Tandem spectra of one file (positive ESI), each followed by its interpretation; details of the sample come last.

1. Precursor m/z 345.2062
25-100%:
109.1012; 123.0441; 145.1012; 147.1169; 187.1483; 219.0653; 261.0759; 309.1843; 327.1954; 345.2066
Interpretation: Precursor loses H2O to 327.1954, 2 H2O to 309.1843. Low-mass fragments fit 147.1169 C11H15+, 145.1012 C11H13+, 123.0441 C7H7O2+, 109.1012 C8H13+. It comes off at 213 s.

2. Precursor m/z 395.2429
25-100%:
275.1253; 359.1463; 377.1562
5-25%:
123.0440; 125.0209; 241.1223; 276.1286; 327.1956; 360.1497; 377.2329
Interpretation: The ion is C22H35O6+. A better scan would help confirm this. Some main peaks are unassigned, so the spectrum may be mixed. It comes off at 214 s.

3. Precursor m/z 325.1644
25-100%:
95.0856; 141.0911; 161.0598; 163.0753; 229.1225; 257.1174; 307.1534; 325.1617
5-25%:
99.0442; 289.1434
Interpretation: Precursor loses H2O to 307.1534, 2 H2O to 289.1434. Low-mass fragments fit 141.0911 C8H13O2+, 99.0442 C5H7O2+, 95.0856 C7H11+. It comes off at 218 s.

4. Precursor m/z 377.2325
25-100%:
159.1169 [C12H15+]; 187.1483 [C14H19+]; 201.1639 [C15H21+]; 359.1467; 359.2187
5-25%:
109.1013 [C8H13+]; 139.0391 [C7H7O3+]; 145.1012 [C11H13+]; 247.1694 [C16H23O2+]; 360.1494
Interpretation: The ion is C22H33O5+. Estimated probability 0.99. It comes off at 221 s.

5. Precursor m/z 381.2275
25-100%:
121.1013 [C9H13+]; 145.1013 [C11H13+]; 151.0729; 154.0500; 187.1483 [C14H19+]; 205.1589 [C14H21O+]; 210.1127; 327.1955 [C21H27O3+]; 345.2061 [C21H29O4+]; 363.2168 [C21H31O5+]
Interpretation: Ion C21H33O6+, likely [M+H]+ of C21H32O6; structure open. Estimated probability 0.92. It comes off at 221 s.

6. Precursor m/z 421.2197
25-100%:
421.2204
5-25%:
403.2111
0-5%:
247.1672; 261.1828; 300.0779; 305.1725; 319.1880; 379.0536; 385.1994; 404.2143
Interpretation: Ion C21H34NaO7+, likely [M+Na]+ of C21H34O7; structure open. It comes off at 222 s.

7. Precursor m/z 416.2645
25-100%:
145.1012 [C11H13+]; 159.1168 [C12H15+]; 187.1482 [C14H19+]; 201.1639 [C15H21+]; 229.1585; 247.1686; 263.1611; 327.1956 [C21H27O3+]; 345.2059 [C21H29O4+]; 363.2167 [C21H31O5+]
Interpretation: Ion C21H38NO7+, likely [M+NH4]+ of C21H34O7; structure open. Estimated probability 0.90. It comes off at 222 s.

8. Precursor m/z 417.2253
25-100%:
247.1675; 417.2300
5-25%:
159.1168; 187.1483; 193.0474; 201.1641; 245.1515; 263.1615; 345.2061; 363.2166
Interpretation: Low-mass fragments fit 159.1168 C12H15+. It comes off at 226 s.

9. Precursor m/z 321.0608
25-100%:
231.0652 [C13H11O4+]; 277.0707 [C14H13O6+]; 303.0500 [C15H11O7+]; 321.0604 [C15H13O8+ precursor]
5-25%:
177.0547 [C10H9O3+]; 203.0704 [C12H11O3+]; 204.0781; 232.0686; 233.0808 [C13H13O4+]; 303.1591
Interpretation: [M+H]+ of C15H12O8; a weak lead is alternarian acid, COc1cc(O)c(C(=O)O)c(-c2c(C)cc(C(=O)O)oc2=O)c1 or something close to it. Estimated probability 0.55. It comes off at 226 s.
Ranked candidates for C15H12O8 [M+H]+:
- alternarian acid, COc1cc(O)c(C(=O)O)c(-c2c(C)cc(C(=O)O)oc2=O)c1 10%
- Alternatain B, COc1cc(O)c(C(=O)O)c(-c2cc(=O)oc(C(=O)O)c2C)c1 5%
- not listed 85%

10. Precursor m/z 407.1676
25-100%:
357.1308; 407.1646 [C19H28NaO8+ precursor]
5-25%:
358.1343; 389.1562 [C19H26NaO7+]
0-5%:
313.1408; 389.2346; 390.1598
Interpretation: Ion C19H28NaO8+, likely [M+Na]+ of C19H28O8; structure open. Estimated probability 0.83. It comes off at 228 s.

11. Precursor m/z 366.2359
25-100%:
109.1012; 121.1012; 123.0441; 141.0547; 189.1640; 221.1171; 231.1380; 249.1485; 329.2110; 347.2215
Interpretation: Ion C21H33O5+, likely [M+H]+ of C21H32O5; structure open. The selected precursor is its M+1 isotope peak. Estimated probability 0.75. It comes off at 228 s.

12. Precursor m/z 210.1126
25-100%:
154.0500 [C7H8NO3+]; 164.1071 [C10H14NO+]
5-25%:
112.0394 [C5H6NO2+]; 131.0857 [C10H11+]; 149.0964 [C10H13O+]; 150.0913 [C9H12NO+]; 151.1118 [C10H15O+]; 168.0654 [C8H10NO3+]; 182.1180 [C10H16NO2+]; 210.1127 [C11H16NO3+ precursor]
Interpretation: The ion is C11H16NO3+. A better scan would help confirm this. Estimated probability 0.97. It comes off at 229 s.

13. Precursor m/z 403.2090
25-100%:
403.2092 [C21H32NaO6+ precursor]
5-25%:
263.1619 [C14H24NaO3+]
0-5%:
86.0964; 144.0809; 236.0895; 247.1671; 253.1010; 254.1038; 264.1653; 385.2013
Interpretation: Ion C21H32NaO6+, likely [M+Na]+ of C21H32O6; structure open. A better scan would help confirm this. Estimated probability 0.79. It comes off at 229 s.
Ranked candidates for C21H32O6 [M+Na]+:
- Tricycloalterfurene C, CC(=CC1CC2(C)OC3=C(CC2O1)C(=O)CCC3O)CCC(O)C(C)(C)O 11%
- Tricycloalterfurene D, CC(=CC1CC2(C)OC3=C(CC2O1)C(=O)C(O)CC3)CCC(O)C(C)(C)O 11%
- CC1CC(=O)C2=C(O1)OC1(C)CCC3(O)C(C)(C)C(O)CC(O)C3(C)C1C2 5%
- not listed 73%

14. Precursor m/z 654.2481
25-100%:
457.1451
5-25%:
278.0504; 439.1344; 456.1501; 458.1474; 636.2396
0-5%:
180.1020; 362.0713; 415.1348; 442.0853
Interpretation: Unassigned. It comes off at 235 s.

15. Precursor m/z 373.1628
25-100%:
373.1619 [C19H26NaO6+ precursor]
5-25%:
170.0601; 193.0473 [C8H10NaO4+]; 201.0887 [C11H14NaO2+]; 203.1044 [C11H16NaO2+]; 219.0993 [C11H16NaO3+]
0-5%:
130.0653; 177.0522 [C8H10NaO3+]; 215.0818; 355.1537
Interpretation: Ion C19H26NaO6+, likely [M+Na]+ of C19H26O6; structure open. Estimated probability 0.89. It comes off at 236 s.

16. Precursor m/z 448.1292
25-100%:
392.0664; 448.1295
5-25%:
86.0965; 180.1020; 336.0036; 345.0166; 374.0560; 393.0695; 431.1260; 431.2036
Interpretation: Likely metal adduct ion. Estimated probability 0.50. It comes off at 239 s.

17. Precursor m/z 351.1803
25-100%:
161.0961 [C11H13O+]; 179.1067 [C11H15O2+]; 196.0971; 255.1382 [C17H19O2+]; 283.1330 [C18H19O3+]; 291.0652; 301.1435 [C18H21O4+]; 305.0808; 333.0758; 351.1786 [C19H27O6+ precursor]
Interpretation: Ion C19H27O6+, likely [M+H]+ of C19H26O6; structure open. Estimated probability 0.80. It comes off at 240 s.
Ranked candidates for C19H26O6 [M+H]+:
- COC(=O)C(C)=CCCC(C)=CCC1(CC(=O)O)CC(=O)CCC1=O 7%
- C=C(CCC(=O)O)C1CCC2(C)OC3=C(CC12)C(=O)C(OC)CC3O (in silico) 3%
- not listed 90%

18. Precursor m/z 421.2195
25-100%:
403.2097 [C21H32NaO6+]; 421.2224 [C21H34NaO7+ precursor]
5-25%:
403.1719; 404.2130
0-5%:
224.1282; 319.1876 [C17H28NaO4+]; 364.1161; 385.1609; 385.2000; 402.1971
Interpretation: Tentative composition C21H34NaO7+. A better scan would help confirm this. Estimated probability 0.79. It comes off at 243 s.

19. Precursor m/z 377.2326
25-100%:
81.0699 [C6H9+]; 95.0855 [C7H11+]; 107.0855 [C8H11+]; 109.1012 [C8H13+]; 123.0441 [C7H7O2+]; 145.1012 [C11H13+]; 173.0961 [C12H13O+]; 187.1483 [C14H19+]; 359.1460; 359.2218 [C22H31O4+]
Interpretation: The ion is C22H33O5+. Estimated probability 0.99. It comes off at 245 s.

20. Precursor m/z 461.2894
25-100%:
407.2581 [C27H35O3+]; 425.2686 [C27H37O4+]; 443.2788 [C27H39O5+]; 461.2888 [C27H41O6+ precursor]
5-25%:
85.0648 [C5H9O+]; 311.2005 [C21H27O2+]; 337.2162; 389.2475 [C27H33O2+]; 420.0977; 426.2721
Interpretation: Ion C27H41O6+, likely [M+H]+ of C27H40O6; structure open. Class: Steroids and steroid derivatives. Estimated probability 0.78. It comes off at 252 s.

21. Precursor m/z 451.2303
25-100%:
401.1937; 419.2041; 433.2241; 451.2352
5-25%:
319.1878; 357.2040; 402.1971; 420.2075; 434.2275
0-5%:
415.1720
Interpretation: Precursor loses CH4O to 419.2041, C5H8O4 to 319.1878. It comes off at 252 s.

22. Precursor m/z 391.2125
25-100%:
149.0234 [C8H5O3+]; 359.1464
5-25%:
71.0856 [C5H11+]; 95.0855 [C7H11+]; 121.0285 [C7H5O2+]; 167.0339 [C8H7O4+]; 198.1128; 336.0040; 373.2016 [C22H29O5+]; 391.2123 [C22H31O6+ precursor]
Interpretation: Ion C22H31O6+, likely [M+H]+ of C22H30O6; structure open. Estimated probability 0.73. It comes off at 252 s.

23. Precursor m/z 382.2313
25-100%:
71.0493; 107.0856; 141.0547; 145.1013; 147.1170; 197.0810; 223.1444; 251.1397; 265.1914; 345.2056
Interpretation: Tentative composition C21H33O6+. The selected precursor is its M+1 isotope peak. Estimated probability 0.68. It comes off at 252 s.

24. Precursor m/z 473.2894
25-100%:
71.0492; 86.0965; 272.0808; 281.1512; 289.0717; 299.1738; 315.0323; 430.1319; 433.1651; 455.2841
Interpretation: Low-mass fragments fit 86.0965 C5H12N+, 71.0492 C4H7O+. Commonly read as 86.0965 (leucine or isoleucine immonium), though other structures fit. It comes off at 253 s.

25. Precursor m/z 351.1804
25-100%:
123.0441 [C7H7O2+]; 161.0961 [C11H13O+]; 191.1068 [C12H15O2+]; 237.1275 [C17H17O+]; 255.1379 [C17H19O2+]; 265.1225 [C18H17O2+]; 283.1330 [C18H19O3+]; 301.1434 [C18H21O4+]; 333.0757; 333.1692 [C19H25O5+]
Interpretation: Ion C19H27O6+, likely [M+H]+ of C19H26O6; structure open. Estimated probability 0.83. It comes off at 255 s.
Ranked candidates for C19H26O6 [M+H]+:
- COC(=O)C(C)=CCCC(C)=CCC1(CC(=O)O)CC(=O)CCC1=O 7%
- C=C(CCC(=O)O)C1CCC2(C)OC3=C(CC12)C(=O)C(OC)CC3O (in silico) 3%
- not listed 90%

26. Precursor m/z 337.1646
25-100%:
119.0856 [C9H11+]; 133.1013 [C10H13+]; 161.0962 [C11H13O+]; 177.1275 [C12H17O+]; 179.1068 [C11H15O2+]; 226.9513; 240.9669; 250.1438; 301.1435 [C18H21O4+]; 319.1539 [C18H23O5+]
Interpretation: Ion C18H25O6+, likely [M+H]+ of C18H24O6; structure open. Estimated probability 0.73. It comes off at 258 s.
Ranked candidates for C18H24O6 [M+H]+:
- Dihydrotetrodecamycin, CC1OC(=O)C2=C1OC1C(O)C3(O)CCCCC3C(C)(C2=O)C1C 5%
- CC(CCC(=O)O)C1=CCC2(C)OC3=C(CC12)C(=O)C(O)CC3O (in silico) 3%
- not listed 92%

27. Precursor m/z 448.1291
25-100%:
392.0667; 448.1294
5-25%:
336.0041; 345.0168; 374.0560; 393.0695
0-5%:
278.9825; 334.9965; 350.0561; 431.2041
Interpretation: Likely metal adduct ion. Estimated probability 0.50. It comes off at 260 s.

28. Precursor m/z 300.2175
25-100%:
81.0700 [C6H9+]; 99.0806 [C6H11O+]; 109.1013 [C8H13+]; 139.0754 [C8H11O2+]; 163.0728; 177.0887; 207.0992; 247.1694 [C16H23O2+]; 265.1803 [C16H25O3+]; 283.0759
Interpretation: Ion C16H30NO4+, likely [M+NH4]+ of C16H26O4; structure open. Estimated probability 0.97. It comes off at 261 s.

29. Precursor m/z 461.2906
25-100%:
85.0649 [C5H9O+]; 407.2581 [C27H35O3+]; 425.2687 [C27H37O4+]; 443.2789 [C27H39O5+]; 461.2897 [C27H41O6+ precursor]
5-25%:
113.0599 [C6H9O2+]; 311.2008 [C21H27O2+]; 389.2476 [C27H33O2+]; 420.0979; 426.2722
Interpretation: Ion C27H41O6+, likely [M+H]+ of C27H40O6; structure open. Estimated probability 0.75. It comes off at 262 s.

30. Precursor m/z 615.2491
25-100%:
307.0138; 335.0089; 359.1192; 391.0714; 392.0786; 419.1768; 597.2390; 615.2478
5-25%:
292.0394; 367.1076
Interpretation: Precursor loses H2O to 597.2390. Ranked ion formulas (unconfirmed): C36H37F2N2O3S+ (score 0.58, explains 97%); C38H35N2O6+ (score 0.39, explains 90%). The first would be C36H36F2N2O3S as [M+H]+. If C36H37F2N2O3S+: peaks explained: 597.2390 C36H35F2N2O2S+, 391.0714 C22H13F2N2OS+. It comes off at 263 s.

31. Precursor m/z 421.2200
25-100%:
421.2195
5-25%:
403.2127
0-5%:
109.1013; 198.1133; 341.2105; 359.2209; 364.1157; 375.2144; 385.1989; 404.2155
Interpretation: Ion C21H34NaO7+, likely [M+Na]+ of C21H34O7; structure open. It comes off at 264 s.

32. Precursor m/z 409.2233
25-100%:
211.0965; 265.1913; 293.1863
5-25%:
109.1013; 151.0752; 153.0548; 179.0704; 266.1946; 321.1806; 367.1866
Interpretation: Tentative composition C22H33O7+. A better scan would help confirm this. Some main peaks are unassigned, so the spectrum may be mixed. It comes off at 267 s.

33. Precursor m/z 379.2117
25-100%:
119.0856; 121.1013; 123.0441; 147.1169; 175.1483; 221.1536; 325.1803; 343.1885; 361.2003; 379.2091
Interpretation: Precursor loses H2O to 361.2003, 3 H2O to 325.1803. Low-mass fragments fit 147.1169 C11H15+, 123.0441 C7H7O2+, 121.1013 C9H13+, 119.0856 C9H11+. It comes off at 268 s.

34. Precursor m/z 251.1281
25-100%:
83.0492 [C5H7O+]; 123.0441 [C7H7O2+]; 139.0391 [C7H7O3+]; 192.0691; 201.0744; 205.1224 [C13H17O2+]; 210.0794; 232.1416; 233.1174 [C14H17O3+]; 251.1256 [C14H19O4+ precursor]
Interpretation: The ion is C14H19O4+. Estimated probability 0.95. It comes off at 269 s.

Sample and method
Organism: Alternaria
Instrument: Q Exactive
Extract: ethyl acetate
Method: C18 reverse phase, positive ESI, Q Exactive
Material: fungal culture extract
Time: 3 weeks
Title: Chemical and Genetic Fungal Diversity
